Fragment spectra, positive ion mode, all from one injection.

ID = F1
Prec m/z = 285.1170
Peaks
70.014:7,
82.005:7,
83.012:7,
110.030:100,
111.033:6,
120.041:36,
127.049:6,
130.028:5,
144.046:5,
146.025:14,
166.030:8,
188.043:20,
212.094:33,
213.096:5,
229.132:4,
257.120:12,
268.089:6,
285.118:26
Losses from the precursor: CO to 257.120. Low-mass fragments fit 83.012 C4H3O2+. Observed at 1.1 min.

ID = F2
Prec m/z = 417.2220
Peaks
84.034:4,
110.030:5,
119.009:8,
129.065:24 = C5H9N2O2+,
136.039:100 = C7H6NO2+,
137.043:9,
146.058:4,
147.010:9,
156.044:4 = C10H6NO+,
169.103:18 = C10H17S+,
181.068:14 = C10H13OS+,
197.101:9 = C11H17OS+,
239.092:5,
239.128:9,
240.112:10,
286.160:17 = C21H20N+ (loss of C2H13NO3S),
292.111:6,
367.199:4 = C22H27N2O3+ (loss of CH6S)
Tentative composition C23H33N2O3S+. (p = 0.65). Observed at 1.2 min.
Ranked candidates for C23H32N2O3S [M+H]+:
  CCS(=O)(=O)NCCOc1ccc2c(c1)C(Cc1ccccc1)C(CNC)CC2, p=0.38
  none of these, p=0.62

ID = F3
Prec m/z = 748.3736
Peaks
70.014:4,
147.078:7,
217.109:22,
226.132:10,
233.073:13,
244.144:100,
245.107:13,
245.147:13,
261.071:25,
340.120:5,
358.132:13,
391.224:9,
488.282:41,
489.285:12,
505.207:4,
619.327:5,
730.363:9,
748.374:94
Unknown. Observed at 2.7 min.

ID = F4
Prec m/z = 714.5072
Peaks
95.039:21,
109.061:14,
120.927:53,
163.975:24 = C3H3NO5P+,
177.997:25,
194.976:94,
523.467:39,
537.483:81,
538.489:28,
559.468:67,
560.472:20,
571.467:19,
575.502:100 = C35H68NaO4+ (loss of C2H6NO4P),
576.506:29,
577.515:59 = C35H70NaO4+ (loss of C2H4NO4P),
657.447:63 = C34H67NaO8P+ (loss of C3H7N),
658.445:24 = C33H66NNaO8P+ (loss of C4H8),
714.507:31 = C37H74NNaO8P+ precursor
C37H74NNaO8P+; most likely C37H74NO8P as [M+Na]+. No structure assigned. Class: Glycerophospholipids. (p = 0.75). Observed at 6.0 min.
Ranked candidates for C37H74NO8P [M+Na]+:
  CCCCCCCCCCCCCCCC(=O)OC(COC(=O)CCCCCCCCCCCCCC)COP(=O)(O)OCCNC, p=0.15
  CCCCCCCCCCCCCCCC(=O)OCC(COP(=O)(O)OCCNC)OC(=O)CCCCCCCCCCCCCC, p=0.14
  none of these, p=0.71

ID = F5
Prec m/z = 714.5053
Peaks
120.926:52,
163.978:100,
184.861:15,
537.488:26,
549.489:74,
550.485:28,
551.502:32,
552.502:17,
559.468:22,
571.467:57,
572.469:19,
573.488:32 = C35H66NaO4+ (loss of C2H8NO4P),
575.499:42 = C35H68NaO4+ (loss of C2H6NO4P),
657.446:22 = C34H67NaO8P+ (loss of C3H7N),
669.445:30 = C35H67NaO8P+ (loss of C2H7N),
670.454:15,
712.493:39,
714.503:33 = C37H74NNaO8P+ precursor
Tentative composition C37H74NNaO8P+. This scan alone may not settle the call. (p = 0.84). Observed at 7.0 min.

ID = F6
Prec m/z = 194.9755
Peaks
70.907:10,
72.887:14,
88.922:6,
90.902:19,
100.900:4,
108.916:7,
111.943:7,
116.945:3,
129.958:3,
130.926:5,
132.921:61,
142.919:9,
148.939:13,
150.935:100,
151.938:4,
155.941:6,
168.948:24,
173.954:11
Reads as inorganic or metal-containing ion. (p = 0.80). Observed at 9.8 min.

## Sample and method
MS platform: impact HD
Preparation in this study: Culture extracts by C18 SPE, resuspended in 80% methanol with amitriptyline standard; UltiMate 3000 UPLC, Kinetex C18 column (50x2.1 mm), Maxis Q-TOF, ESI positive, 5-100% acetonitrile gradient.
Run details: extract: methanol; setting: growth temperature 30 C; run type: medium control; medium: DSMZ medium 535
Project: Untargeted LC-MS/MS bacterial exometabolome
